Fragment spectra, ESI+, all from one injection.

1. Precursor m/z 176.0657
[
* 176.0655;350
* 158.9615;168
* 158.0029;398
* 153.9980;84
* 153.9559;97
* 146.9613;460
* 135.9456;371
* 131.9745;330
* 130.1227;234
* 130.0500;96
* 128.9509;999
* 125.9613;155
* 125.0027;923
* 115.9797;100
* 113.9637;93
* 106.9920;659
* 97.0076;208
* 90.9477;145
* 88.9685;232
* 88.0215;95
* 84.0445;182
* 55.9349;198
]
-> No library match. No confident formula. Low-mass fragments fit 130.0500 C5H8NO3+. Observed at 0.4 min.

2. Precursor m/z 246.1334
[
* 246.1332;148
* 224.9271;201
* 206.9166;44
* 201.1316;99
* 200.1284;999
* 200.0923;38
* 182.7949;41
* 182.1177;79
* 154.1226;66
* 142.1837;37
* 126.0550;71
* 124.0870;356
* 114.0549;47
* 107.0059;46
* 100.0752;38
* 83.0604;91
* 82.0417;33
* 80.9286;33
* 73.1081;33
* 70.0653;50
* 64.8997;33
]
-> C11H20NO5+; most likely C11H19NO5 as [M+H]+. No structure assigned. Observed at 0.5 min.
Peak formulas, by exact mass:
70.0653: C4H8N+
114.0549: C5H8NO2+
126.0550: C6H8NO2+
154.1226: C9H16NO+ (loss of C2H4O4)
182.1177: C10H16NO2+ (loss of CH2O2 + H2O)
200.1284: C10H18NO3+ (loss of CH2O2)
246.1332: C11H20NO5+ precursor

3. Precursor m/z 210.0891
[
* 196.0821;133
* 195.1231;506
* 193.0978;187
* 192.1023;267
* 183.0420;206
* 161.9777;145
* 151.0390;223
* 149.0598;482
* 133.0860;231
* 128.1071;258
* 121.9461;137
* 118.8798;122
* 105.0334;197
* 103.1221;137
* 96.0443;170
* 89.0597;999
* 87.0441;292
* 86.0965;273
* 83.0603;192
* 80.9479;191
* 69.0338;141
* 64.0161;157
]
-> Best ion formula, uncertain: C12H13NNaO+. Another ion of the same compound would help confirm this. Observed at 0.5 min.

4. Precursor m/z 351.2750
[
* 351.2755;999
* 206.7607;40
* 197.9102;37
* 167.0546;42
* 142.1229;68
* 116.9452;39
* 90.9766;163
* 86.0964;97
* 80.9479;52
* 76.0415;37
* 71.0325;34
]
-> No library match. No confident formula. Low-mass fragments fit 142.1229 C8H16NO+, 86.0964 C5H12N+. Observed at 2.2 min.

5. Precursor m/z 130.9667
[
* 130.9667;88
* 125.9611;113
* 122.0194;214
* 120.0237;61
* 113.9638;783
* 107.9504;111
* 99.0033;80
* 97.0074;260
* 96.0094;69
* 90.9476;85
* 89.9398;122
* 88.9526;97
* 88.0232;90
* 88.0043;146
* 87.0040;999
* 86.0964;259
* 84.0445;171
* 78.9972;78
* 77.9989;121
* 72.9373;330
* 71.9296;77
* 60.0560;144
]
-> Likely iron adduct ion: FeC2H5NO2+. Observed at 2.5 min.

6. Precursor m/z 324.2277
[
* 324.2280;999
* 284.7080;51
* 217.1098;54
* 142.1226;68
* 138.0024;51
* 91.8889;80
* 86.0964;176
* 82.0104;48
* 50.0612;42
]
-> Best ion formula, uncertain: C17H30N3O3+. Another ion of the same compound would help confirm this. Observed at 2.5 min.

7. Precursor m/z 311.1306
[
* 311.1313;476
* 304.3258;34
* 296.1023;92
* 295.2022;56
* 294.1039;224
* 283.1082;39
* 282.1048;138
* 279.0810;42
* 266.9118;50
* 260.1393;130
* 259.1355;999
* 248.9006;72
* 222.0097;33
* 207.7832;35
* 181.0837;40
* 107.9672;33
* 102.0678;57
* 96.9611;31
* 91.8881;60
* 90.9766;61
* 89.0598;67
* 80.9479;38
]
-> [M+H]+ of C19H19ClN2, probably Desloratadine, Clc1ccc2c(c1)CCc1cccnc1C2=C1CCNCC1. Class: Benzazepines. This scan alone may not settle the call. Observed at 2.8 min.
Peak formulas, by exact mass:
259.1355: C19H17N+•
282.1048: C18H17ClN+ (loss of CH3N)
294.1039: C19H17ClN+ (loss of NH3)
311.1313: C19H20ClN2+ precursor
Chance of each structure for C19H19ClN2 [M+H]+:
Desloratadine, Clc1ccc2c(c1)CCc1cccnc1C2=C1CCNCC1: 0.77
Clc1ccc2c(c1)CCc1ccncc1C2=C1CCNCC1: 0.04
something else: 0.19

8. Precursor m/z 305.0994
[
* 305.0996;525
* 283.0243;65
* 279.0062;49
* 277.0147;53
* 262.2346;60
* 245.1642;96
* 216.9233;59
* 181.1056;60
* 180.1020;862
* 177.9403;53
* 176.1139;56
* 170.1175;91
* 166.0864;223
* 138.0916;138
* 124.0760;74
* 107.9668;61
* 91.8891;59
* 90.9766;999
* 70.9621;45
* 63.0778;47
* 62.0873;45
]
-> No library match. No confident formula. Low-mass fragments fit 170.1175 C9H16NO2+, 166.0864 C9H12NO2+, 138.0916 C8H12NO+, 124.0760 C7H10NO+. Observed at 3.1 min.

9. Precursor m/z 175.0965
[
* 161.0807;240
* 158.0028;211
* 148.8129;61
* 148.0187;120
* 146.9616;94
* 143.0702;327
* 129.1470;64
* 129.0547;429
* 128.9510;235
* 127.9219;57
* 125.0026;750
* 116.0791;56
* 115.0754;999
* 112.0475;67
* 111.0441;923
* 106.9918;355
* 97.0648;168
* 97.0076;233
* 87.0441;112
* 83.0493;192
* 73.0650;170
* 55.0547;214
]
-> [M+H]+ of C8H14O4, probably Dimethyl adipate, COC(=O)CCCCC(=O)OC. Observed at 3.2 min.
Peak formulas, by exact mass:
55.0547: C4H7+
73.0650: C4H9O+
83.0493: C5H7O+ (loss of C3H8O3)
87.0441: C4H7O2+ (*CCC(=O)OC)
97.0648: C6H9O+ (loss of C2H6O3)
111.0441: C6H7O2+ (loss of C2H8O2)
115.0754: C6H11O2+ (*CCCCC(=O)OC)
129.0547: C6H9O3+ (loss of C2H6O)
143.0702: C7H11O3+ (loss of CH4O)
161.0807: C7H13O4+ (loss of CH2)
Chance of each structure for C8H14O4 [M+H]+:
Dimethyl adipate, COC(=O)CCCCC(=O)OC: 0.76
something else: 0.24

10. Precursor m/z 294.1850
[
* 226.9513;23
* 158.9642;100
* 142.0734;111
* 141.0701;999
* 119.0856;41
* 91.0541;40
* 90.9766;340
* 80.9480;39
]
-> Best ion formula, uncertain: C20H24NO+. Observed at 3.3 min.
Peak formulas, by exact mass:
91.0541: C7H7+
119.0856: C9H11+
141.0701: C11H9+

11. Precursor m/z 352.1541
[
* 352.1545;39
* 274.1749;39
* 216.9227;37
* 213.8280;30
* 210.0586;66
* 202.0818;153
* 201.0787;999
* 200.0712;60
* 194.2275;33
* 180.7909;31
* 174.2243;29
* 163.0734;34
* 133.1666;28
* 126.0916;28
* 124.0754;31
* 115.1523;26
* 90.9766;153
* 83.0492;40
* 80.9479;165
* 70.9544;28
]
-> Best ion formula, uncertain: C21H22NO4+. Observed at 3.5 min.
Peak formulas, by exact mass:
200.0712: C12H10NO2+
201.0787: C12H11NO2+•
352.1545: C21H22NO4+ precursor

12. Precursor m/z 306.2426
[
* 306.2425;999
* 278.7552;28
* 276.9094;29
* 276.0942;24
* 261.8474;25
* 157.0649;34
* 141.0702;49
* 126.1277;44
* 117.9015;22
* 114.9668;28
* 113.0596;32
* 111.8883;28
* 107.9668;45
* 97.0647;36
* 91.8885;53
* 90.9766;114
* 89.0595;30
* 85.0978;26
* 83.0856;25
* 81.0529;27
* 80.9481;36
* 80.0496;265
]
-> Best ion formula, uncertain: C19H32NO2+. Observed at 3.8 min.
Peak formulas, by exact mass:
80.0496: C5H6N+
83.0856: C6H11+
97.0647: C6H9O+
113.0596: C6H9O2+
126.1277: C8H16N+
141.0702: C11H9+
157.0649: C11H9O+
306.2425: C19H32NO2+ precursor

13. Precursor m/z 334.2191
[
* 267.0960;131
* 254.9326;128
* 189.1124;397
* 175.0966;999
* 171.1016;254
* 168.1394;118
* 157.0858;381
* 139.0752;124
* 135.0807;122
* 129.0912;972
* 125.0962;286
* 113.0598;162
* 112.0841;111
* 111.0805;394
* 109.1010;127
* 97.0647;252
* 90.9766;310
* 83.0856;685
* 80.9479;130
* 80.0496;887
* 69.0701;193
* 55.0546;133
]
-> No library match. No confident formula. Low-mass fragments fit 135.0807 C9H11O+, 129.0912 C7H13O2+, 125.0962 C8H13O+, 113.0598 C6H9O2+, 111.0805 C7H11O+, 109.1010 C8H13+, 97.0647 C6H9O+, 83.0856 C6H11+, 80.0496 C5H6N+, 69.0701 C5H9+, 55.0546 C4H7+. Observed at 4.2 min.

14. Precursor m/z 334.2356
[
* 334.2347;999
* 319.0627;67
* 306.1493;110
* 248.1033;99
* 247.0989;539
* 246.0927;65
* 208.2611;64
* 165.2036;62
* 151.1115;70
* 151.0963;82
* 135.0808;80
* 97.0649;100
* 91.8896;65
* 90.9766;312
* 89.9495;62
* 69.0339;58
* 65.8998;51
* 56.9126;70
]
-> Best ion formula, uncertain: C18H33NNaO3+. Another ion of the same compound would help confirm this. Observed at 4.3 min.

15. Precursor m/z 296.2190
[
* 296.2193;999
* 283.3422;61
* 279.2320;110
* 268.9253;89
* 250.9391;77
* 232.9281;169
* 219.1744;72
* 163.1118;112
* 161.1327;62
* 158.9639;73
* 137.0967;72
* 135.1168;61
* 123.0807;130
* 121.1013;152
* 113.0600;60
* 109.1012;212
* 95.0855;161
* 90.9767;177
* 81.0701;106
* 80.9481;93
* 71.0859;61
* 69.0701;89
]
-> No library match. No confident formula. Low-mass fragments fit 95.0855 C7H11+, 81.0701 C6H9+, 71.0859 C5H11+, 69.0701 C5H9+. Observed at 4.5 min.

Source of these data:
Organism or sample type: Homo sapiens
MS platform: Q Exactive
This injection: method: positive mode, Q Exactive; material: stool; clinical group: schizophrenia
Study: Schizophrenia and aging study
